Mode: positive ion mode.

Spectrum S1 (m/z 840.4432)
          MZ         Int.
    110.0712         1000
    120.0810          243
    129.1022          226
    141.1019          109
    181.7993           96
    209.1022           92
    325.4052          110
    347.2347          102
Low-mass fragments fit 141.1019 C7H13N2O+, 129.1022 C6H13N2O+, 120.0810 C8H10N+, 110.0712 C5H8N3+. Commonly read as 120.0810 (phenylalanine immonium), 110.0712 (histidine immonium), though other structures fit. The spectrum may be mixed. Eluted at 14.9 min. Collision energy 50.

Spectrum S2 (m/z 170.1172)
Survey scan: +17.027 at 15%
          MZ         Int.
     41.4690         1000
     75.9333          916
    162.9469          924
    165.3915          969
Ion formula C9H16NO2+; adduct and structure open. This scan alone may not settle the call. Much of the strong signal is not assigned to this ion. Eluted at 14.9 min. Collision energy 50.

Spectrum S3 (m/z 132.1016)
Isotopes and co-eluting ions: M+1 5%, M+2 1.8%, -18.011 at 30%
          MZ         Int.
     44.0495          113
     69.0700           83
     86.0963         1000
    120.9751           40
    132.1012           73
[M+H]+ of C6H13NO2; probably Leucine, CC(C)CC(N)C(=O)O or a near isomer. Class: Carboxylic acids and derivatives. Eluted at 14.8 min. Collision energy 50.
Possible structures for C6H13NO2 [M+H]+ (probability): Leucine, CC(C)CC(N)C(=O)O: 82%; other: 18%
Fragment ions: m/z 44.0495 C2H6N+ (loss of C4H8O2); m/z 69.0700 C5H9+ (loss of CH5NO2); m/z 86.0963 C5H12N+ (loss of CH2O2); m/z 132.1012 C6H14NO2+ precursor

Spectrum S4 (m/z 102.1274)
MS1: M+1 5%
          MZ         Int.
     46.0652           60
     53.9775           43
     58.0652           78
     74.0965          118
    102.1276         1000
[M+H]+ of C6H15N, probably Triethylamine, CCN(CC)CC. Class: Organonitrogen compounds. Eluted at 14.9 min. Collision energy 50.
Possible structures for C6H15N [M+H]+ (probability): Triethylamine, CCN(CC)CC: 71%; other: 29%
Fragment ions: m/z 46.0652 C2H8N+ (loss of C4H8); m/z 58.0652 C3H8N+ (loss of C3H8); m/z 74.0965 C4H12N+ (loss of C2H4); m/z 102.1276 C6H16N+ precursor

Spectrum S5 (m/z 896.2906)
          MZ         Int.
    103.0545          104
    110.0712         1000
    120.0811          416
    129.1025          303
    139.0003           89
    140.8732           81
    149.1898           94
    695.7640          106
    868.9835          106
Low-mass fragments fit 129.1025 C6H13N2O+, 120.0811 C8H10N+, 110.0712 C5H8N3+, 103.0545 C8H7+. Commonly read as 120.0811 (phenylalanine immonium), 110.0712 (histidine immonium), though other structures fit. The spectrum may be mixed. Eluted at 14.9 min. Collision energy 50.

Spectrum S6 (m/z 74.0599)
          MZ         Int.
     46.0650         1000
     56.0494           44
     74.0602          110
[M+H]+ of C3H7NO; best candidate, uncertain: Dimethylformamide, CN(C)C=O. The spectrum may be mixed. Eluted at 14.9 min. Collision energy 50.
Possible structures for C3H7NO [M+H]+ (probability): Dimethylformamide, CN(C)C=O: 53%; N-Methylacetamide, CNC(C)=O: 13%; Aminoacetone, CC(=O)CN: 4%; Propanamide, CCC(N)=O: 3%; other: 27%
Fragment ions: m/z 46.0650 C2H8N+ (loss of CO); m/z 56.0494 C3H6N+ (loss of H2O); m/z 74.0602 C3H8NO+ precursor

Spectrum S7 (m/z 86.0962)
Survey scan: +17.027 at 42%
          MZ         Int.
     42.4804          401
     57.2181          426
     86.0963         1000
Ion formula C5H12N+; adduct and structure open. This scan alone may not settle the call. Eluted at 14.9 min. Collision energy 50.

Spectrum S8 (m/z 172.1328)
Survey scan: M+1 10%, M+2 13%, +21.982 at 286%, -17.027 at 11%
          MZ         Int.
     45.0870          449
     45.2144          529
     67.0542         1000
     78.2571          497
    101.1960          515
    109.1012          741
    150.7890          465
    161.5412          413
Ion formula C9H18NO2+; adduct and structure open. Much of the strong signal is not assigned to this ion. Eluted at 14.9 min. Collision energy 50.

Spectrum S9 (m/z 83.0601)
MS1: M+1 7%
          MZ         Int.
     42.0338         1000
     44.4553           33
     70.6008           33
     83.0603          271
Ion formula C4H7N2+; adduct and structure open. This scan alone may not settle the call. Eluted at 14.9 min. Collision energy 50.
Fragment ions: m/z 42.0338 C2H4N+ (loss of C2H3N); m/z 83.0603 C4H7N2+ precursor

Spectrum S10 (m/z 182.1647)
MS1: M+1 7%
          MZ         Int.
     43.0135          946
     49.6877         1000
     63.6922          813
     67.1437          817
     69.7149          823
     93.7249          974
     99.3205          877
Ion formula C10H20N3+; adduct and structure open. This scan alone may not settle the call. Much of the strong signal is not assigned to this ion. Eluted at 14.9 min. Collision energy 50.

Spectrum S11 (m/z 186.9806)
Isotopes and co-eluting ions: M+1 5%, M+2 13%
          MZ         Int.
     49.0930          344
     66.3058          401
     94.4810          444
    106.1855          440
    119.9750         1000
Reads as inorganic or metal-containing ion. This scan alone may not settle the call. Eluted at 14.9 min. Collision energy 50.

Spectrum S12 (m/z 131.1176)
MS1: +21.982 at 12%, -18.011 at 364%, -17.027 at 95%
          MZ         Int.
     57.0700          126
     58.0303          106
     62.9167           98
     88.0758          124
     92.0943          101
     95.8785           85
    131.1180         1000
Best ion formula, uncertain: C6H15N2O+. Eluted at 14.9 min. Collision energy 50.

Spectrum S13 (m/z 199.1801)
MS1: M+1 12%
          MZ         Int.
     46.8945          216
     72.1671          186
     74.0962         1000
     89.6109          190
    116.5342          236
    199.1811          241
Ion C11H23N2O+, likely [M+H]+ of C11H22N2O; structure open. Class: Organic carbonic acids and derivatives. This scan alone may not settle the call. Eluted at 14.9 min. Collision energy 50.
Possible structures for C11H22N2O [M+H]+ (probability): 3-cyclohexyl-1,1-diethylurea, CCN(CC)C(=O)NC1CCCCC1: 22%; other: 78%
Fragment ions: m/z 74.0962 C4H12N+ (loss of C7H11NO); m/z 199.1811 C11H23N2O+ precursor

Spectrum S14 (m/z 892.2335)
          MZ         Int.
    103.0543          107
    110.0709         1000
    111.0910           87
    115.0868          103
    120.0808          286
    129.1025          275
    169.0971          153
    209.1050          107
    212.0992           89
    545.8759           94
Low-mass fragments fit 169.0971 C8H13N2O2+, 129.1025 C6H13N2O+, 120.0808 C8H10N+, 115.0868 C5H11N2O+, 110.0709 C5H8N3+, 103.0543 C8H7+. Commonly read as 120.0808 (phenylalanine immonium), 110.0709 (histidine immonium), though other structures fit. The spectrum may be mixed. Eluted at 14.9 min. Collision energy 50.

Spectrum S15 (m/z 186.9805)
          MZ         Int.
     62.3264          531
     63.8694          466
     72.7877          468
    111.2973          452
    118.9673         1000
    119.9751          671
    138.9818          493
Reads as inorganic or metal-containing ion. This scan alone may not settle the call. Eluted at 14.9 min. Collision energy 50.

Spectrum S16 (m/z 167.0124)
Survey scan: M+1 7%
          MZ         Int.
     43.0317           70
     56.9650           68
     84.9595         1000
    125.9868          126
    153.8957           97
Reads as inorganic or metal-containing ion. Eluted at 14.9 min. Collision energy 50.

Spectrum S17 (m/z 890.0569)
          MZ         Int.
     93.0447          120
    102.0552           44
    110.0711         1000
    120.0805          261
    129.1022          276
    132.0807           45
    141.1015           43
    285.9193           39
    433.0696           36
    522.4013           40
Low-mass fragments fit 129.1022 C6H13N2O+, 120.0805 C8H10N+, 110.0711 C5H8N3+, 93.0447 C5H5N2+. Commonly read as 120.0805 (phenylalanine immonium), 110.0711 (histidine immonium), though other structures fit. The spectrum may be mixed. Eluted at 14.9 min. Collision energy 50.

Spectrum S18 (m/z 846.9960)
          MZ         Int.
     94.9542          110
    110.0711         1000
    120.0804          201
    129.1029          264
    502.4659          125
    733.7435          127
Low-mass fragments fit 120.0804 C8H10N+, 110.0711 C5H8N3+. Commonly read as 120.0804 (phenylalanine immonium), 110.0711 (histidine immonium), though other structures fit. The spectrum may be mixed. Eluted at 14.9 min. Collision energy 50.

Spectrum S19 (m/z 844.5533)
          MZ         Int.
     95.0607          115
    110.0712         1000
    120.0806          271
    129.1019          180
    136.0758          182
Low-mass fragments fit 136.0758 C8H10NO+, 129.1019 C6H13N2O+, 120.0806 C8H10N+, 110.0712 C5H8N3+, 95.0607 C5H7N2+. Commonly read as 136.0758 (tyrosine immonium), 120.0806 (phenylalanine immonium), 110.0712 (histidine immonium), though other structures fit. The spectrum may be mixed. Eluted at 14.9 min. Collision energy 50.

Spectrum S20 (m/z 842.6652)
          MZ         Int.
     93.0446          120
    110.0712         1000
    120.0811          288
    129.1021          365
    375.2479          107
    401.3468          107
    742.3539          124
Low-mass fragments fit 129.1021 C6H13N2O+, 120.0811 C8H10N+, 110.0712 C5H8N3+, 93.0446 C5H5N2+. Commonly read as 120.0811 (phenylalanine immonium), 110.0712 (histidine immonium), though other structures fit. The spectrum may be mixed. Eluted at 14.9 min. Collision energy 50.

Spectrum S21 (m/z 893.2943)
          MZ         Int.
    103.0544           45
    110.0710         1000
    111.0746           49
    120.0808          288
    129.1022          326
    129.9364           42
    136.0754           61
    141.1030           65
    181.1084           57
Low-mass fragments fit 136.0754 C8H10NO+, 129.1022 C6H13N2O+, 120.0808 C8H10N+, 110.0710 C5H8N3+. Commonly read as 120.0808 (phenylalanine immonium), 110.0710 (histidine immonium), though other structures fit. The spectrum may be mixed. Eluted at 14.8 min. Collision energy 50.

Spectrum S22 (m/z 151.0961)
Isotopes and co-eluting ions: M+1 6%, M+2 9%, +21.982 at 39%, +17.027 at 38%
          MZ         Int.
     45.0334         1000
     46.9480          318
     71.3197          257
[M+H]+ of C6H14O4, probably Triethylene glycol, OCCOCCOCCO. Class: Organooxygen compounds. This scan alone may not settle the call. Eluted at 14.9 min. Collision energy 50.
Possible structures for C6H14O4 [M+H]+ (probability): Triethylene glycol, OCCOCCOCCO: 72%; other: 28%
Fragment ions: m/z 45.0334 C2H5O+ (loss of C4H10O3)

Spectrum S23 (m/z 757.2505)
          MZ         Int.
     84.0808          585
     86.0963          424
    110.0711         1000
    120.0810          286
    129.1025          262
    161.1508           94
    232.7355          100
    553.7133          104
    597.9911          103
Low-mass fragments fit 129.1025 C6H13N2O+, 120.0810 C8H10N+, 110.0711 C5H8N3+, 86.0963 C5H12N+, 84.0808 C5H10N+. Commonly read as 120.0810 (phenylalanine immonium), 110.0711 (histidine immonium), 86.0963 (leucine or isoleucine immonium), though other structures fit. The spectrum may be mixed. Eluted at 14.8 min. Collision energy 50.

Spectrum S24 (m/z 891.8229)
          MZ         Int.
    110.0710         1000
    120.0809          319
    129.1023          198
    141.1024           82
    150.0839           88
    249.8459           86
Low-mass fragments fit 141.1024 C7H13N2O+, 129.1023 C6H13N2O+, 120.0809 C8H10N+, 110.0710 C5H8N3+. Commonly read as 120.0809 (phenylalanine immonium), 110.0710 (histidine immonium), though other structures fit. The spectrum may be mixed. Eluted at 14.9 min. Collision energy 50.

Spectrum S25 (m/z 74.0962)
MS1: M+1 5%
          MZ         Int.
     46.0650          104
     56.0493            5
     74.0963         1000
Ion formula C4H12N+; adduct and structure open. Class: Organonitrogen compounds. May be an in-source fragment. Eluted at 14.9 min. Collision energy 50.
Fragment ions: m/z 46.0650 C2H8N+ (loss of C2H4); m/z 74.0963 C4H12N+ precursor

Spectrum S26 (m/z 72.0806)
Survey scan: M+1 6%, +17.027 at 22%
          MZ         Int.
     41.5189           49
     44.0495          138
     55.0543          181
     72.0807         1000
Ion C4H10N+, likely [M+H]+ of C4H9N; structure open. Eluted at 14.9 min. Collision energy 50.
Possible structures for C4H9N [M+H]+ (probability): Pyrrolidine, C1CCNC1: 18%; butan-1-imine, CCCC=N: 3%; other: 79%
Fragment ions: m/z 44.0495 C2H6N+ (loss of C2H4); m/z 55.0543 C4H7+ (loss of NH3); m/z 72.0807 C4H10N+ precursor

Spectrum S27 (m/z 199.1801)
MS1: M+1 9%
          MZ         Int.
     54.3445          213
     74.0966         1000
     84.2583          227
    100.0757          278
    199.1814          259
Ion C11H23N2O+, likely [M+H]+ of C11H22N2O; structure open. Class: Organic carbonic acids and derivatives. Eluted at 14.9 min. Collision energy 50.
Possible structures for C11H22N2O [M+H]+ (probability): 3-cyclohexyl-1,1-diethylurea, CCN(CC)C(=O)NC1CCCCC1: 22%; other: 78%
Fragment ions: m/z 74.0966 C4H12N+ (loss of C7H11NO); m/z 100.0757 C5H10NO+ (loss of C6H13N); m/z 199.1814 C11H23N2O+ precursor

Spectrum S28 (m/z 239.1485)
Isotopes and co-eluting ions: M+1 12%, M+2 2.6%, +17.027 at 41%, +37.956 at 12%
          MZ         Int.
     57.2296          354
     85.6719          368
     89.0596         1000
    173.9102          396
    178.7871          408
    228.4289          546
[M+H]+ of C10H22O6; best candidate, uncertain: pentaethylene glycol, OCCOCCOCCOCCOCCO. Much of the strong signal is not assigned to this ion. Eluted at 14.9 min. Collision energy 50.

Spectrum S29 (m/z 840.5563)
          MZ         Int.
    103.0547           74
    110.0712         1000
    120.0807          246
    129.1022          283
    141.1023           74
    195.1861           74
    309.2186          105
Low-mass fragments fit 141.1023 C7H13N2O+, 129.1022 C6H13N2O+, 120.0807 C8H10N+, 110.0712 C5H8N3+. Commonly read as 120.0807 (phenylalanine immonium), 110.0712 (histidine immonium), though other structures fit. The spectrum may be mixed. Eluted at 14.9 min. Collision energy 50.

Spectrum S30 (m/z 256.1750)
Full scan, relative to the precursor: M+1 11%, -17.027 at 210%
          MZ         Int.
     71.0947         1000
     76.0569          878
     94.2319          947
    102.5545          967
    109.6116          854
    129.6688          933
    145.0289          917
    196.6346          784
Best ion formula, uncertain: C10H26NO6+. This ion alone may not settle the call. Much of the strong signal is not assigned to this ion. Eluted at 14.9 min. Collision energy 50.

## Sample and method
Acquired on: Thermo Orbitrap Exploris 240
Run type: pooled QC
Sample: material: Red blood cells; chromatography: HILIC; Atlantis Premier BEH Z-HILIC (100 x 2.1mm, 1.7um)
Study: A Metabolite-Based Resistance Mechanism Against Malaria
